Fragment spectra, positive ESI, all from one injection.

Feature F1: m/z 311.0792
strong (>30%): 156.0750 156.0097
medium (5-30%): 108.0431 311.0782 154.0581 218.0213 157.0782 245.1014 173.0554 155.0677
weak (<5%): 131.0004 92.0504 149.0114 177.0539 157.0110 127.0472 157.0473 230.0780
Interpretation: [M+H]+ of C12H14N4O4S, probably Sulfadimethoxine, COc1cc(NS(=O)(=O)c2ccc(N)cc2)nc(OC)n1. Class: Benzene and substituted derivatives. Estimated probability 0.78. Elutes at 4.3 min.
Peak assignments: 311.0782: C12H15N4O4S+ (precursor) | 245.1014: C12H13N4O2+ (H2O2S lost) | 218.0213: C6H8N3O4S+ (*S(=O)(=O)Nc1cc(OC)nc(OC)n1) | 173.0554: C6H9N2O4+ | 156.0750: C6H10N3O2+ (*Nc1cc(OC)nc(OC)n1) | 156.0097: C6H6NO2S+ (*S(=O)(=O)c1ccc(N)cc1) | 108.0431: C6H6NO+
Possible structures for C12H14N4O4S [M+H]+ (probability): Sulfadimethoxine, COc1cc(NS(=O)(=O)c2ccc(N)cc2)nc(OC)n1: 0.78 | sulphamoprine, COc1cc(OC)nc(NS(=O)(=O)c2ccc(N)cc2)n1: 0.09 | Sulfadoxine, COc1ncnc(NS(=O)(=O)c2ccc(N)cc2)c1OC: 0.05 | other: 0.08

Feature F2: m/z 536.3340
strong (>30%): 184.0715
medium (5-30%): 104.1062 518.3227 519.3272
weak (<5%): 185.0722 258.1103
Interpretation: A weak lead: LPC 18:2;O, C26H50NO8P, [M+H]+. Estimated probability 0.92. Elutes at 5.8 min.
Peak assignments: 518.3227: C26H49NO7P+ (H2O lost) | 184.0715: C5H15NO4P+ | 104.1062: C5H14NO+

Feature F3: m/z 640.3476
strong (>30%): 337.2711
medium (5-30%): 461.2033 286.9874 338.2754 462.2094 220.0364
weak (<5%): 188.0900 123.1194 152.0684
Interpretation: Ion formula probably C29H55NO12P+. Class: Glycerophospholipids. This scan alone may not settle the call. Estimated probability 0.86. Elutes at 6.5 min.
Peak assignments: 337.2711: C21H37O3+ | 188.0900: C8H14NO4+

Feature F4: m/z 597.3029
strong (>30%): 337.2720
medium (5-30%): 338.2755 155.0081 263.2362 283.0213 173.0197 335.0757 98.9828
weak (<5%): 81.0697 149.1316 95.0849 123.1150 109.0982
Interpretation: A weak lead: LPI 18:2, C27H49O12P, [M+H]+. Estimated probability 0.67. Elutes at 6.6 min.
Peak assignments: 337.2720: C21H37O3+ | 263.2362: C18H31O+ | 173.0197: C3H10O6P+ | 155.0081: C3H8O5P+ | 98.9828: H4O4P+ | 81.0697: C6H9+

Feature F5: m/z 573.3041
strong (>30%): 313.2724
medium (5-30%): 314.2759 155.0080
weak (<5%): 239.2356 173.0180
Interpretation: Likely the lipid LPI 16:0 (C25H49O12P, [M+H]+). Estimated probability 0.90. Elutes at 6.7 min.
Peak assignments: 313.2724: C19H37O3+ | 239.2356: C16H31O+ | 155.0080: C3H8O5P+

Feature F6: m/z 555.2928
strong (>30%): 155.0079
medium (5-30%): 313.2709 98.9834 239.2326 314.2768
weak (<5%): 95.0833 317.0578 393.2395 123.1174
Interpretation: Likely the lipid LPI 16:0 (C25H49O12P, [M+H-H2O]+). Estimated probability 0.74. Elutes at 6.7 min.
Peak assignments: 393.2395: C19H38O6P+ | 313.2709: C19H37O3+ | 155.0079: C3H8O5P+ | 98.9834: H4O4P+

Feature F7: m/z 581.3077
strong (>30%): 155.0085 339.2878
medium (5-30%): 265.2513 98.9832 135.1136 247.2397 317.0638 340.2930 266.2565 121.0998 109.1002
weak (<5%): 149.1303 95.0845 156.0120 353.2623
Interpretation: A weak lead: LPI 18:1, C27H51O12P, [M+H-H2O]+. Estimated probability 0.54. Elutes at 6.9 min.
Peak assignments: 339.2878: C21H39O3+ | 265.2513: C18H33O+ | 247.2397: C18H31+ | 155.0085: C3H8O5P+ | 149.1303: C11H17+ | 121.0998: C9H13+ | 109.1002: C8H13+ | 98.9832: H4O4P+ | 95.0845: C7H11+

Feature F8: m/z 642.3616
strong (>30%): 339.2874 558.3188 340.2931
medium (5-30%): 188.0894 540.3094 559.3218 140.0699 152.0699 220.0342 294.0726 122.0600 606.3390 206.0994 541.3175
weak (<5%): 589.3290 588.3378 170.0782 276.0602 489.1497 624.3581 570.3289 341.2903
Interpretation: Ranked ion formulas (unconfirmed): C36H52NO9+, score 0.14. By mass alone: 152.0699 C8H10NO2+, 122.0600 C7H8NO+. Elutes at 7.0 min.

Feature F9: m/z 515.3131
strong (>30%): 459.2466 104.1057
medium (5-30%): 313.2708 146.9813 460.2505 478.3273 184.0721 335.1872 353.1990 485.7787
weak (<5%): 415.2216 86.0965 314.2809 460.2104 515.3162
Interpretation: Mass differences fit C4H8 to 459.2466. By mass alone: 104.1057 C5H14NO+. Often a marker: 104.1057 (choline); isomers are possible. Elutes at 7.0 min.

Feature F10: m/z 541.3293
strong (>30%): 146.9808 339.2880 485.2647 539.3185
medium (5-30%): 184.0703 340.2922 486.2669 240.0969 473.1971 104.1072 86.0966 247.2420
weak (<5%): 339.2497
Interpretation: Mass differences fit C4H8 to 485.2647. By mass alone: 104.1072 C5H14NO+, 86.0966 C5H12N+. Elutes at 7.1 min.

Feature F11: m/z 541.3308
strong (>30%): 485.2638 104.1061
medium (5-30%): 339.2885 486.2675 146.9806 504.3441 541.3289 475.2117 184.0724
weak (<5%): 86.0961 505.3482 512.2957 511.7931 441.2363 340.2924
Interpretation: Mass differences fit C4H8 to 485.2638. By mass alone: 104.1061 C5H14NO+. Often a marker: 104.1061 (choline); isomers are possible. Elutes at 7.2 min.

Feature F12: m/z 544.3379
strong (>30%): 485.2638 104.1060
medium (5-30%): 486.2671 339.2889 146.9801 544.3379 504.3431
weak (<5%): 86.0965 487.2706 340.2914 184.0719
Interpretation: Composition C26H52NNaO7P+; not identified further. Elutes at 7.2 min.

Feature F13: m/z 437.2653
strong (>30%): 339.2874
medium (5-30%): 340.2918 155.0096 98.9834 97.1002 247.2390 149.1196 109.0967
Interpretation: C21H42O7P+; most likely C21H41O7P as [M+H]+. No structure assigned. Class: Glycerophospholipids. This scan alone may not settle the call. Estimated probability 0.91. Elutes at 7.4 min.
Peak assignments: 339.2874: C21H39O3+ (H3PO4 lost) | 247.2390: C18H31+ | 155.0096: C3H8O5P+ | 98.9834: H4O4P+ | 97.1002: C7H13+

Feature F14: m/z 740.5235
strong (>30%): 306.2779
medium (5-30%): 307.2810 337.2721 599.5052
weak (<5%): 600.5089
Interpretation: C41H75NO8P+; most likely C41H74NO8P as [M+H]+. No structure assigned. Class: Glycerophospholipids. Estimated probability 1.00. Elutes at 8.6 min.
Peak assignments: 337.2721: C21H37O3+ | 306.2779: C20H36NO+
Possible structures for C41H74NO8P [M+H]+ (probability): LNAPE 18:2/N-18:2, CCCCCC=CCC=CCCCCCCCC(=O)NCCOP(=O)(O)OCC(O)COC(=O)CCCCCCCC=CCC=CCCCCC: 0.30 | other: 0.70

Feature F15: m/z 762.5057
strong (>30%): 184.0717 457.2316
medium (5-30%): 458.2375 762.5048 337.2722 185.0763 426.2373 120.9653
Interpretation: Composition C41H74NNaO8P+; not identified further. Class: Glycerophospholipids. Estimated probability 0.93. Elutes at 8.7 min.
Peak assignments: 762.5048: C41H74NNaO8P+ (precursor) | 337.2722: C21H37O3+

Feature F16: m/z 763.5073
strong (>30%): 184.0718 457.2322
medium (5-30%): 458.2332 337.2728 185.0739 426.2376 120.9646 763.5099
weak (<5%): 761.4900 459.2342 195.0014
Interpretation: Ion formula probably C41H74NNaO8P+. Class: Glycerophospholipids. The selected precursor is its M+1 isotope peak. Estimated probability 0.84. Elutes at 8.7 min.

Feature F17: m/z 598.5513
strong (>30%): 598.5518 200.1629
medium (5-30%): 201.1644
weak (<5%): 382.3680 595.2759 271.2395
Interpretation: Ranked ion formulas (unconfirmed): C40H72NO2+, score 0.08. Elutes at 8.8 min.

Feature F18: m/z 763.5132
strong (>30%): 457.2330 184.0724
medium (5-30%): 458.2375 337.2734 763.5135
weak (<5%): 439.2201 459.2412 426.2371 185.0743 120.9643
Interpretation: [M+Na]+ of C41H74NO8P; a weak lead is LNAPE 18:2/N-18:2, CCCCCC=CCC=CCCCCCCCC(=O)NCCOP(=O)(O)OCC(O)COC(=O)CCCCCCCC=CCC=CCCCCC or something close to it. The selected precursor is its M+1 isotope peak. Estimated probability 0.52. Elutes at 8.8 min.

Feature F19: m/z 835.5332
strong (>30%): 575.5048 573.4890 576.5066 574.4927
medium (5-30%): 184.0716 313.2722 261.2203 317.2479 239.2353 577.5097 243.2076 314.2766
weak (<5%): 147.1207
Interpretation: Composition C43H80O13P+; not identified further. Elutes at 9.4 min.

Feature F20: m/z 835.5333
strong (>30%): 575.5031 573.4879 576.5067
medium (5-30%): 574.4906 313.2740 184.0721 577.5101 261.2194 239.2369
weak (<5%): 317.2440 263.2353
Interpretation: Composition C43H80O13P+; not identified further. Elutes at 9.4 min.

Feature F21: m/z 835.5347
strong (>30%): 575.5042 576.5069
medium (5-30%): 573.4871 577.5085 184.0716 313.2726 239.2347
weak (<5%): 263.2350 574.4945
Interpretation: Composition C43H80O13P+; not identified further. Elutes at 9.5 min.

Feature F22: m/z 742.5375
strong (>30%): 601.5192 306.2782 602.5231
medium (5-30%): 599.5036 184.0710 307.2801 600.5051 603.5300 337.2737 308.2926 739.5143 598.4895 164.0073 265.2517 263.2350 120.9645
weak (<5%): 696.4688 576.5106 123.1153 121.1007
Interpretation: Composition C41H77NO8P+; not identified further. Class: Glycerophospholipids. Estimated probability 0.99. Elutes at 9.5 min.
Peak assignments: 603.5300: C39H71O4+ | 598.4895: C35H69NO4P+ | 308.2926: C20H38NO+ | 306.2782: C20H36NO+ | 265.2517: C18H33O+ | 263.2350: C18H31O+ | 184.0710: C5H15NO4P+

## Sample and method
Source given for the study: food metagenome
MS platform: maXis
Setting: solid material, frozen
Extract: ethanol-water (19:1)
Method: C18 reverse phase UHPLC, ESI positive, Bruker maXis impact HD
Food category: food_source_complex
Material: Nutrition_bar_or_meal_replacement_bar_NFS
Project: GFOP - Food - Beverage - Data set 1
Keywords: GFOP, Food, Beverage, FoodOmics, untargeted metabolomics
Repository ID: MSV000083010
